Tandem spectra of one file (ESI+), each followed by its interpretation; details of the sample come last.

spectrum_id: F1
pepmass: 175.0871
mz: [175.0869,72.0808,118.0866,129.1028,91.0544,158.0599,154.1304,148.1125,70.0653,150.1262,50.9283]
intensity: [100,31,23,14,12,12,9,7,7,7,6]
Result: Ion formula C10H11N2O+; adduct and structure open. This scan alone may not settle the call. Collision energy 30.

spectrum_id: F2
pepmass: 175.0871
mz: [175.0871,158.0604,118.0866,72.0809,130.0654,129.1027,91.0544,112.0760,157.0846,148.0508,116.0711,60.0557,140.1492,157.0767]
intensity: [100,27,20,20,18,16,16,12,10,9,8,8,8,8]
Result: Tentative composition C10H11N2O+. Collision energy 30.

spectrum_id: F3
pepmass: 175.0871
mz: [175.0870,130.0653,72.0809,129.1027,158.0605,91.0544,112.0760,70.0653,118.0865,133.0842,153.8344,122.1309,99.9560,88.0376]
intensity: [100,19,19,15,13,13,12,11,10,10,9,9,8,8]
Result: Ion formula C10H11N2O+; adduct and structure open. This scan alone may not settle the call. Collision energy 30.

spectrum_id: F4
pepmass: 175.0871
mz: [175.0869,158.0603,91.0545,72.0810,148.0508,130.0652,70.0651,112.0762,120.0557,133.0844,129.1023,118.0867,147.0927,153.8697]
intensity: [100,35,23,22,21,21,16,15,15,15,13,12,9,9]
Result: Tentative composition C10H11N2O+. Collision energy 30.

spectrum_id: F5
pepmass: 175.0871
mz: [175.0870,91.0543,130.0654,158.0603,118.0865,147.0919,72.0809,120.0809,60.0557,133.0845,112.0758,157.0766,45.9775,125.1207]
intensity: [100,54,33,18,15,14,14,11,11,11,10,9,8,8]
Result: Tentative composition C10H11N2O+. (p = 0.59). Collision energy 30.
Fragment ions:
175.0870: precursor
158.0603: C10H8NO+ (loss of NH3)
157.0766: C10H9N2+ (loss of H2O)
147.0919: C9H11N2+ (loss of CO)
130.0654: C9H8N+ (loss of CH3NO)
120.0809: C8H10N+ (loss of C2HNO)
91.0543: C7H7+ (loss of C3H4N2O)

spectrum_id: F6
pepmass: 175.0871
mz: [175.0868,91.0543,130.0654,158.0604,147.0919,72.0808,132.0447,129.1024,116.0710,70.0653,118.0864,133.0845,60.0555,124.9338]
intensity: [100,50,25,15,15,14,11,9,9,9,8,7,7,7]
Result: Tentative composition C10H11N2O+. (p = 0.59). Collision energy 30.
Fragment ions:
175.0868: precursor
158.0604: C10H8NO+ (loss of NH3)
147.0919: C9H11N2+ (loss of CO)
132.0447: C8H6NO+ (loss of C2H5N)
130.0654: C9H8N+ (loss of CH3NO)
91.0543: C7H7+ (loss of C3H4N2O)
70.0653: C4H8N+ (loss of C6H3NO)

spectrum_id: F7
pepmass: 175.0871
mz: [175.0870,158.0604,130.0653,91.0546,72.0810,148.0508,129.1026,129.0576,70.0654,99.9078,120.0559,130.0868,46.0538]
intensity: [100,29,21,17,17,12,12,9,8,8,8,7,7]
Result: Ion formula C10H11N2O+; adduct and structure open. This scan alone may not settle the call. (p = 0.94). Collision energy 30.
Fragment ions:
175.0870: precursor
158.0604: C10H8NO+ (loss of NH3)
130.0653: C9H8N+ (loss of CH3NO)
129.0576: C9H7N+•
91.0546: C7H7+ (loss of C3H4N2O)
70.0654: C4H8N+ (loss of C6H3NO)

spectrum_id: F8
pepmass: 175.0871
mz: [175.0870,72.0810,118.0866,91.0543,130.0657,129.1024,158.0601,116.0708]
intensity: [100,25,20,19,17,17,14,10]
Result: Ion formula C10H11N2O+; adduct and structure open. This scan alone may not settle the call. Collision energy 30.

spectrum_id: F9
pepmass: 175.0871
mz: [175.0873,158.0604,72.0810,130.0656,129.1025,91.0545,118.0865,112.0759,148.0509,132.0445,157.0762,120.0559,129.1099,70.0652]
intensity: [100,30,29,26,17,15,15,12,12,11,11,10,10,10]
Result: Tentative composition C10H11N2O+. Collision energy 30.

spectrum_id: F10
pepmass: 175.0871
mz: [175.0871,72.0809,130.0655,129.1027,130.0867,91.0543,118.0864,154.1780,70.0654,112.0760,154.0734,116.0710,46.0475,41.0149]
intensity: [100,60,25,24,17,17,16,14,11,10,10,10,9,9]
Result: Ion formula C10H11N2O+; adduct and structure open. This scan alone may not settle the call. Collision energy 30.

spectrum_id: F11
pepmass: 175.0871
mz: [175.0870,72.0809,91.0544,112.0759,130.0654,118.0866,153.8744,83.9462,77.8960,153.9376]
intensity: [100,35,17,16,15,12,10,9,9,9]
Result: Ion formula C10H11N2O+; adduct and structure open. This scan alone may not settle the call. Collision energy 30.

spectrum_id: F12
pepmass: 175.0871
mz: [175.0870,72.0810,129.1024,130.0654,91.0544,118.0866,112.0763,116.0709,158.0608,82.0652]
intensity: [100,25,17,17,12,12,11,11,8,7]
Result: Ion formula C10H11N2O+; adduct and structure open. This scan alone may not settle the call. Collision energy 30.

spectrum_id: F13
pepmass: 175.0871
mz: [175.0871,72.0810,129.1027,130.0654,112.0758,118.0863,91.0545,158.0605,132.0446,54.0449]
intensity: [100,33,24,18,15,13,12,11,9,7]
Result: Ion formula C10H11N2O+; adduct and structure open. This scan alone may not settle the call. Collision energy 30.

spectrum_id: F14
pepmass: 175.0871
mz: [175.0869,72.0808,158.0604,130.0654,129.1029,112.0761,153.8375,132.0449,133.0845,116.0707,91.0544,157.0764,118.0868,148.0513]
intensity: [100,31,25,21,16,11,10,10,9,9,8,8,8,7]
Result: Tentative composition C10H11N2O+. Collision energy 30.

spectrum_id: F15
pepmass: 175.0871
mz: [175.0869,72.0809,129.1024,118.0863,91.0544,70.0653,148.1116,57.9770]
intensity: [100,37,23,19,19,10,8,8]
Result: Ion formula C10H11N2O+; adduct and structure open. This scan alone may not settle the call. Collision energy 30.

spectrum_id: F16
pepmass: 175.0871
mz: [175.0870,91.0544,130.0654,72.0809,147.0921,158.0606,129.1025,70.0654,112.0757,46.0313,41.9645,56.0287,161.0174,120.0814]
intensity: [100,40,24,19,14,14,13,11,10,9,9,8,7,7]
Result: Tentative composition C10H11N2O+. (p = 0.59). Collision energy 30.
Fragment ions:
175.0870: precursor
158.0606: C10H8NO+ (loss of NH3)
147.0921: C9H11N2+ (loss of CO)
130.0654: C9H8N+ (loss of CH3NO)
120.0814: C8H10N+ (loss of C2HNO)
91.0544: C7H7+ (loss of C3H4N2O)
70.0654: C4H8N+ (loss of C6H3NO)

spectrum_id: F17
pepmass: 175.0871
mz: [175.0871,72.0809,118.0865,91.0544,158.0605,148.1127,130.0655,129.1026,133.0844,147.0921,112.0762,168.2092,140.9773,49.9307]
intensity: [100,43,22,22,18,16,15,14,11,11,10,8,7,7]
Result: Tentative composition C10H11N2O+. Collision energy 30.

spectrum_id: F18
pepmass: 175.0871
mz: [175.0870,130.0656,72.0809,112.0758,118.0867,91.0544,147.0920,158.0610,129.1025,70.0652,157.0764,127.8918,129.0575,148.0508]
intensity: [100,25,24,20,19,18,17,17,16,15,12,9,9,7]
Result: Tentative composition C10H11N2O+. (p = 0.59). Collision energy 30.
Fragment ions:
175.0870: precursor
158.0610: C10H8NO+ (loss of NH3)
157.0764: C10H9N2+ (loss of H2O)
147.0920: C9H11N2+ (loss of CO)
130.0656: C9H8N+ (loss of CH3NO)
129.0575: C9H7N+•
91.0544: C7H7+ (loss of C3H4N2O)
70.0652: C4H8N+ (loss of C6H3NO)

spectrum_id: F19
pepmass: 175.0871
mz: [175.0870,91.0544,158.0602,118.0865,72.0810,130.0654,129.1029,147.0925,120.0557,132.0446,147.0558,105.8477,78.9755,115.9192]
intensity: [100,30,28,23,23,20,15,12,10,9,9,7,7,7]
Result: Tentative composition C10H11N2O+. Collision energy 30.

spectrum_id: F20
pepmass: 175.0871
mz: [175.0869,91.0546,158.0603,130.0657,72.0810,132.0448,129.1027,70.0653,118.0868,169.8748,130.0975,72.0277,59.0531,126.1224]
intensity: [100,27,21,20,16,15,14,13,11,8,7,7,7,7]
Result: Ion formula C10H11N2O+; adduct and structure open. This scan alone may not settle the call. (p = 0.94). Collision energy 30.
Fragment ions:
175.0869: precursor
158.0603: C10H8NO+ (loss of NH3)
132.0448: C8H6NO+ (loss of C2H5N)
130.0657: C9H8N+ (loss of CH3NO)
91.0546: C7H7+ (loss of C3H4N2O)
70.0653: C4H8N+ (loss of C6H3NO)

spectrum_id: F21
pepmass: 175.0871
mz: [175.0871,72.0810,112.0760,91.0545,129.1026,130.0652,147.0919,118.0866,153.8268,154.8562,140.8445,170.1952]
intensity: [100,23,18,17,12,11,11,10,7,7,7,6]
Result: Ion formula C10H11N2O+; adduct and structure open. This scan alone may not settle the call. Collision energy 30.

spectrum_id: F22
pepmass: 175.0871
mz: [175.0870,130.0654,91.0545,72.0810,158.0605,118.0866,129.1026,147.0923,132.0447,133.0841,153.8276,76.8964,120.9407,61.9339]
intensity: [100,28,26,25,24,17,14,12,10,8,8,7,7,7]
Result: Tentative composition C10H11N2O+. (p = 0.59). Collision energy 30.
Fragment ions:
175.0870: precursor
158.0605: C10H8NO+ (loss of NH3)
147.0923: C9H11N2+ (loss of CO)
132.0447: C8H6NO+ (loss of C2H5N)
130.0654: C9H8N+ (loss of CH3NO)
91.0545: C7H7+ (loss of C3H4N2O)

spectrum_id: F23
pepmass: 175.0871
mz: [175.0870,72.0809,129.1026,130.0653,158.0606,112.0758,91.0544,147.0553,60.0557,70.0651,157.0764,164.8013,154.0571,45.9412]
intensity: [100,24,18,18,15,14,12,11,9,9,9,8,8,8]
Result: Ion C10H11N2O+, likely [M+H]+ of C10H10N2O; structure open. Collision energy 30.

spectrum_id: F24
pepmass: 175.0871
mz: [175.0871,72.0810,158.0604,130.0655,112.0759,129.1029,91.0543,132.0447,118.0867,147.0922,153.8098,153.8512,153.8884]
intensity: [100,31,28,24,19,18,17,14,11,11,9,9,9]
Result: Tentative composition C10H11N2O+. Collision energy 30.

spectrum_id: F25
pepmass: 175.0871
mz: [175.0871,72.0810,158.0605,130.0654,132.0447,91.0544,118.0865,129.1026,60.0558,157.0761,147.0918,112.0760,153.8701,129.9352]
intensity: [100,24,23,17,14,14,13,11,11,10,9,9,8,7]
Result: Tentative composition C10H11N2O+. Collision energy 30.

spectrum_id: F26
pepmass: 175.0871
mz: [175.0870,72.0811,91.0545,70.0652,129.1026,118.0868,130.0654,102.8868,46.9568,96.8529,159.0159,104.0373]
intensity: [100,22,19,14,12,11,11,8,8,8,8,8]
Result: Ion formula C10H11N2O+; adduct and structure open. This scan alone may not settle the call. Collision energy 30.

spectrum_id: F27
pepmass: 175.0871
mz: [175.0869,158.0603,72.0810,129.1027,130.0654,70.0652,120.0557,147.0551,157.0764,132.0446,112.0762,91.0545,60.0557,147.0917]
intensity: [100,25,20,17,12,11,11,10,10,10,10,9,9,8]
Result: Tentative composition C10H11N2O+. (p = 0.59). Collision energy 30.
Fragment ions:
175.0869: precursor
158.0603: C10H8NO+ (loss of NH3)
157.0764: C10H9N2+ (loss of H2O)
147.0917: C9H11N2+ (loss of CO)
147.0551: C8H7N2O+ (loss of C2H4)
132.0446: C8H6NO+ (loss of C2H5N)
130.0654: C9H8N+ (loss of CH3NO)
91.0545: C7H7+ (loss of C3H4N2O)
70.0652: C4H8N+ (loss of C6H3NO)

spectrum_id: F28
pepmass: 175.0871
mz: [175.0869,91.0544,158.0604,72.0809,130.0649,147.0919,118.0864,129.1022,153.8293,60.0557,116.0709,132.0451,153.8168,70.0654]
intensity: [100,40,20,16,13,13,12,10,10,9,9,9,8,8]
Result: Tentative composition C10H11N2O+. (p = 0.59). Collision energy 30.
Fragment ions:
175.0869: precursor
158.0604: C10H8NO+ (loss of NH3)
147.0919: C9H11N2+ (loss of CO)
132.0451: C8H6NO+ (loss of C2H5N)
130.0649: C9H8N+ (loss of CH3NO)
91.0544: C7H7+ (loss of C3H4N2O)
70.0654: C4H8N+ (loss of C6H3NO)

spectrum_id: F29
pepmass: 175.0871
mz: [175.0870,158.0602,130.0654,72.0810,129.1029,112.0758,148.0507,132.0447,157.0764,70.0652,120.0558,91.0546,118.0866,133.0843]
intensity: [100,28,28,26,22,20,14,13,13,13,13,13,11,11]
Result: Tentative composition C10H11N2O+. Collision energy 30.

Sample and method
Organism: Bacteroides uniformis
Instrument: Thermo Orbitrap Exploris 480
Run details: strain: strain B5; material: culture supernatant; medium: tryptic soy broth; chromatography: Reversed phase; CORTECS UPLC T3 (50 x 2.1mm, 1.6um); condition: MECFS
Title: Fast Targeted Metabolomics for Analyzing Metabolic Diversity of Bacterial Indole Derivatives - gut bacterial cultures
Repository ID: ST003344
